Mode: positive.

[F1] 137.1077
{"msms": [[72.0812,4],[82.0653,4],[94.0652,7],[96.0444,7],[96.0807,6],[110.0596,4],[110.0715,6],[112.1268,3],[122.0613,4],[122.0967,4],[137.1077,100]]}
Fragment formulas: 96.0807 C6H10N+, 94.0652 C6H8N+, 82.0653 C5H8N+, 72.0812 C4H10N+. Tentative composition C8H13N2+. Elutes at 0.7 min.

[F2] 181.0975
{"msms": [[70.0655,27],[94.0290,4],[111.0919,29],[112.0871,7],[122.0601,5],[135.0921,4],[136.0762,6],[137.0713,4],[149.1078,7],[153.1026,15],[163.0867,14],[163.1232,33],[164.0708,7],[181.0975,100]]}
Losses from the precursor: NH3 to 164.0708, H2O to 163.0867, CO to 153.1026, CH3NO to 136.0762. Composition C9H13N2O2+; not identified further. (p = 0.99). Elutes at 0.6 min.

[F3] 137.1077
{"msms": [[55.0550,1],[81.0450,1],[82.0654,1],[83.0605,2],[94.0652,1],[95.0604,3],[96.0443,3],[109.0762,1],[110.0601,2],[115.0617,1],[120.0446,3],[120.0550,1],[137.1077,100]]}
Losses from the precursor: C2H4 to 109.0762, C3H6 to 95.0604, C4H8 to 81.0450. Tentative composition C8H13N2+. (p = 0.67). Elutes at 0.6 min.

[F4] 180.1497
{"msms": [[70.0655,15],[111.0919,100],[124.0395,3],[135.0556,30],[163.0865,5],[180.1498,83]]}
Tentative composition C10H18N3+. (p = 0.76). Elutes at 0.7 min.

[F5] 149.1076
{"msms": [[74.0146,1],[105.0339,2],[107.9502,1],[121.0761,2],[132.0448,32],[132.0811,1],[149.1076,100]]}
Tentative composition C9H13N2+. Elutes at 0.6 min.

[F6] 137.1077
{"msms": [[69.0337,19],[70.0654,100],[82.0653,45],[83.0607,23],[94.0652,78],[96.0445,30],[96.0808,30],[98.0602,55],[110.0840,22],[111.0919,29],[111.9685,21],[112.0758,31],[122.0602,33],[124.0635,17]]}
Tentative composition C8H13N2+. (p = 0.80). Elutes at 0.6 min.

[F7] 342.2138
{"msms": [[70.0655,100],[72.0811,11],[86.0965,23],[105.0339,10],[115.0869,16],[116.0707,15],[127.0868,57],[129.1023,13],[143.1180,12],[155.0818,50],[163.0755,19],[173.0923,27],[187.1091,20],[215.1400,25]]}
Ion C15H28N5O4+, likely [M+H]+ of C15H27N5O4; structure open. (p = 0.88). Elutes at 0.6 min.

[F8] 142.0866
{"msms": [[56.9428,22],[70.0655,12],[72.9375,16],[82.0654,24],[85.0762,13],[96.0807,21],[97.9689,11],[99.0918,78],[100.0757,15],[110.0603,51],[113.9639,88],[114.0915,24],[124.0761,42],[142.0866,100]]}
Losses from the precursor: H2O to 124.0761, CO to 114.0915, CH4O to 110.0603, C2H4O2 to 82.0654. Ion C7H12NO2+, likely [M+H]+ of C7H11NO2; structure open. Elutes at 0.6 min.

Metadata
Species: Homo sapiens
Instrument: Q Exactive
Material: tooth crown (enamel and dentin)
Method: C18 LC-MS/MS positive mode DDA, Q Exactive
Treatment: peroxymonosulfate bleaching
Study: phase 3 300 human teeth samples
Repository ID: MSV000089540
